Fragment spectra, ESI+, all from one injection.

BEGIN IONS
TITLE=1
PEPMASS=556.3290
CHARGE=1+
55.055 109 C4H7+
67.055 136 C5H7+
81.071 199 C6H9+
93.070 112 C7H9+
95.086 156 C7H11+
97.102 116 C7H13+
107.086 133 C8H11+
121.102 89 C9H13+
126.022 122 C2H8NO3S+
135.117 91 C10H15+
145.102 101 C11H13+
157.101 110 C12H13+
159.117 104 C12H15+
161.133 81 C12H17+
173.132 84 C13H17+
211.148 83 C16H19+
251.178 108
253.194 95
502.297 91
520.235 110
520.308 999 C29H46NO5S+ (loss of 2 H2O)
556.326 130 precursor
END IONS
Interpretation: The ion is C29H50NO7S+. Class: Steroids and steroid derivatives. A better scan would help confirm this. Estimated probability 0.94. Eluted at 390 s.

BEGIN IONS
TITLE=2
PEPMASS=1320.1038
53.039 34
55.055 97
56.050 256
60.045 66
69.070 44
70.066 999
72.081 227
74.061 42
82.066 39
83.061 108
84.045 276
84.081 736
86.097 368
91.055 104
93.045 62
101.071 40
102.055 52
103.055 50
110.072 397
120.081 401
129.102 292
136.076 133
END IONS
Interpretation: No confident match or formula. Eluted at 355 s.

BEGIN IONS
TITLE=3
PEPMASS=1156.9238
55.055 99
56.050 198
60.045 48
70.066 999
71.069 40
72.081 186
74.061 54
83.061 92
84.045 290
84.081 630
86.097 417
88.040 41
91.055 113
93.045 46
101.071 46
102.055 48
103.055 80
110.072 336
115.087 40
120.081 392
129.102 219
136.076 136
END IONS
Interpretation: No annotation. Eluted at 354 s.

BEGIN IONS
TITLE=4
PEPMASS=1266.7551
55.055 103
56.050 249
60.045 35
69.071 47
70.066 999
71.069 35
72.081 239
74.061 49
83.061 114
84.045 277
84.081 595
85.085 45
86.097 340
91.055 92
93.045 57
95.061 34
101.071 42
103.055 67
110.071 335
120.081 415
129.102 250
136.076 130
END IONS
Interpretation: Unknown. Eluted at 352 s.

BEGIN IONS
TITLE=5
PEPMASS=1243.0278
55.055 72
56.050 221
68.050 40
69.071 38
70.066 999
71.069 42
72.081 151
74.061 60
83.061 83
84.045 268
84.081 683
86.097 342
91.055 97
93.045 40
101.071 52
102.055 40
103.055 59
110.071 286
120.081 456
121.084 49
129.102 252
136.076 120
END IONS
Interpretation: Unassigned. Eluted at 357 s.

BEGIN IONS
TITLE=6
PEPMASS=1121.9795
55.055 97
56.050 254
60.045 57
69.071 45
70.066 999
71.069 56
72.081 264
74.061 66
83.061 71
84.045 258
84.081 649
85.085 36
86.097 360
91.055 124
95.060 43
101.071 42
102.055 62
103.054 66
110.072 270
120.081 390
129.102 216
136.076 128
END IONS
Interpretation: No confident match or formula. Eluted at 349 s.

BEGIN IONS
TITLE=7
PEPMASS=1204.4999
55.055 103 C4H7+
56.050 214 C3H6N+
70.066 999 C4H8N+
71.069 49
72.081 221 C4H10N+
74.061 57 C3H8NO+
83.061 78 C4H7N2+
84.045 337 C4H6NO+
84.081 735 C5H10N+
85.085 53
86.097 413 C5H12N+
91.055 106 C7H7+
93.045 56 C5H5N2+
101.071 52 C4H9N2O+
102.055 42 C4H8NO2+
103.055 90 C8H7+
110.071 383 C5H8N3+
115.087 46 C5H11N2O+
120.081 436 C8H10N+
121.084 45
129.102 282 C6H13N2O+
136.076 140 C8H10NO+
END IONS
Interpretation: Ion formula probably C53H78N11O17S2+. Estimated probability 0.55. Eluted at 350 s.
Chance of each structure for C53H77N11O17S2 [M+H]+: CC(C)C(NC(=O)C(CS)NC(=O)C(Cc1ccc(O)cc1)NC(=O)C(CCCCN)NC(=O)C(Cc1ccccc1)NC(=O)C(CS)NC(=O)C(CC(=O)O)NC(=O)C1CCCN1C(=O)C(NC(=O)C(N)CCC(=O)O)C(C)O)C(=O)O (0.21); something else (0.79)

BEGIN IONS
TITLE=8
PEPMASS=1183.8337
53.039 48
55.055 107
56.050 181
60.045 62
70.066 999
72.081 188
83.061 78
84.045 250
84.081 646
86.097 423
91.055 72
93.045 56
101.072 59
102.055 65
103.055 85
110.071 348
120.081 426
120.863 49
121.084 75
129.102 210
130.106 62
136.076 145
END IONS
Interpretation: No annotation. Eluted at 363 s.

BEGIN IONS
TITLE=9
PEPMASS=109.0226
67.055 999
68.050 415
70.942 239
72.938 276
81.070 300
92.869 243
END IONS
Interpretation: Unassigned. Eluted at 416 s.

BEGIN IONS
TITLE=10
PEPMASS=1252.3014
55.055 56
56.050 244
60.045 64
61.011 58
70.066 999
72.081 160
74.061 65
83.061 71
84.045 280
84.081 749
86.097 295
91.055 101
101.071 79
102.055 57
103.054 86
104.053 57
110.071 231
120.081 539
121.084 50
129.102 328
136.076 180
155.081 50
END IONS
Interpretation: No confident match or formula. Eluted at 356 s.

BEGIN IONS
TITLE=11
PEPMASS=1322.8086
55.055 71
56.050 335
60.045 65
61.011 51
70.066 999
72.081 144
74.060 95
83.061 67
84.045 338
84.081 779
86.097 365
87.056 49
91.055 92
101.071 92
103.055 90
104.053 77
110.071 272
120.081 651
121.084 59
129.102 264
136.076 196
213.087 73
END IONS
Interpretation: No annotation. Eluted at 355 s.

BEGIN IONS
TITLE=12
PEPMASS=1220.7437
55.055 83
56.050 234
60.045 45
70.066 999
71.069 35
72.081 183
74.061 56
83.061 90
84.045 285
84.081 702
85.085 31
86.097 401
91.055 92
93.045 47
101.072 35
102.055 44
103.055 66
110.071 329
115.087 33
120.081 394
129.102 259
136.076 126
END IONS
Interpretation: No confident match or formula. Eluted at 354 s.

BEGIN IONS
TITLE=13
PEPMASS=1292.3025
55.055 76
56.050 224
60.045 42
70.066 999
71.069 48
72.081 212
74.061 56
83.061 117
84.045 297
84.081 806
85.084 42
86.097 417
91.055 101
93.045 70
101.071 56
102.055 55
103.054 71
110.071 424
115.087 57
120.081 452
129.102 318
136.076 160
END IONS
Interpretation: Not annotated. Eluted at 349 s.

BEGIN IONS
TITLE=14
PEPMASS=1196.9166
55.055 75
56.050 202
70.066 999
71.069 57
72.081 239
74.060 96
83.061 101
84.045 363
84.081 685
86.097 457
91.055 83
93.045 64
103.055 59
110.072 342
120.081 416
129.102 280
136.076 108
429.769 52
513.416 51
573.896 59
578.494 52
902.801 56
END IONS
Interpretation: No annotation. Eluted at 351 s.

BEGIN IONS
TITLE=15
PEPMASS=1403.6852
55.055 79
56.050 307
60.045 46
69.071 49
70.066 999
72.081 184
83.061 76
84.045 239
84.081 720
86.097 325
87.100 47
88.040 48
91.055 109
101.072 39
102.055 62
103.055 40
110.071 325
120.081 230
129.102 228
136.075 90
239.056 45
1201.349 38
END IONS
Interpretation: Unknown. Eluted at 356 s.

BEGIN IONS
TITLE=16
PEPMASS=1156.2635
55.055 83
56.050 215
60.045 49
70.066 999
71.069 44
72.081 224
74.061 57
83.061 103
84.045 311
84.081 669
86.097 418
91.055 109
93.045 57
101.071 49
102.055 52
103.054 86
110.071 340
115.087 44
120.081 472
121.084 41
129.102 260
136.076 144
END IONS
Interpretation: No annotation. Eluted at 348 s.

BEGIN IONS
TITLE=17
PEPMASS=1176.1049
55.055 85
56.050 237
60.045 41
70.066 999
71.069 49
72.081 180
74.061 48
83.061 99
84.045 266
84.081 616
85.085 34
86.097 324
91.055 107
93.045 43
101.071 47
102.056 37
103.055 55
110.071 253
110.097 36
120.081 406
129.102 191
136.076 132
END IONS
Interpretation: No annotation. Eluted at 349 s.

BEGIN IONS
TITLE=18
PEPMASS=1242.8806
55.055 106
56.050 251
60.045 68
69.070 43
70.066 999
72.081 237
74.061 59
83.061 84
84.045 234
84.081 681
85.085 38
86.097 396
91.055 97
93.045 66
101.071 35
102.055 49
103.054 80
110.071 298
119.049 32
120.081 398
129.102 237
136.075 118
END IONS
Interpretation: Unassigned. Eluted at 353 s.

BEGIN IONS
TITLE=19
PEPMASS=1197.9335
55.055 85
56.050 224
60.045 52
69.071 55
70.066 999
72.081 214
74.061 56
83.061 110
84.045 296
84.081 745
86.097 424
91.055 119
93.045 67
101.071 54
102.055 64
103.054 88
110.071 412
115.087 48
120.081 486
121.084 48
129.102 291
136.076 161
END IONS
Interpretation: Unknown. Eluted at 348 s.

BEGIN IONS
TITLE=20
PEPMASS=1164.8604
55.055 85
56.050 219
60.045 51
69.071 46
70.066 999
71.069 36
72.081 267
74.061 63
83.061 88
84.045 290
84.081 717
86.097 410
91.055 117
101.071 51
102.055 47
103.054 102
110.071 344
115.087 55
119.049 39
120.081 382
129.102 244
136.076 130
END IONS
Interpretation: Unassigned. Eluted at 348 s.

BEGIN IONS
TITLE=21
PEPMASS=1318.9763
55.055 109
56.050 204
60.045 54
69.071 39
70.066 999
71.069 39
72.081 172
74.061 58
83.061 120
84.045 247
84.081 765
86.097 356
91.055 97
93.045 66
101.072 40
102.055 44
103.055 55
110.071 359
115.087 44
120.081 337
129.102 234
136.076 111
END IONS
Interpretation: No confident match or formula. Eluted at 361 s.

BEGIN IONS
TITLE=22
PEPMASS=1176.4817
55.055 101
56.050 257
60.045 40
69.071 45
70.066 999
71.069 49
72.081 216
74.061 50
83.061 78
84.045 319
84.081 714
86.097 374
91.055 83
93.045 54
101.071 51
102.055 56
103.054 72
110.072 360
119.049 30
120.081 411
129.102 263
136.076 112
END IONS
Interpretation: Unassigned. Eluted at 354 s.

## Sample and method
Species: Mus musculus
Instrument: Q Exactive
Preparation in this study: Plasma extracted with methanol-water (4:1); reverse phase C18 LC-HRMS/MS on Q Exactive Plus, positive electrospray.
Run details: material: blood plasma; treatment: antibiotics; extract: methanol-water (4:1); health: healthy; strain: C57Bl/6j; method: C18 positive, Q Exactive Plus
Study: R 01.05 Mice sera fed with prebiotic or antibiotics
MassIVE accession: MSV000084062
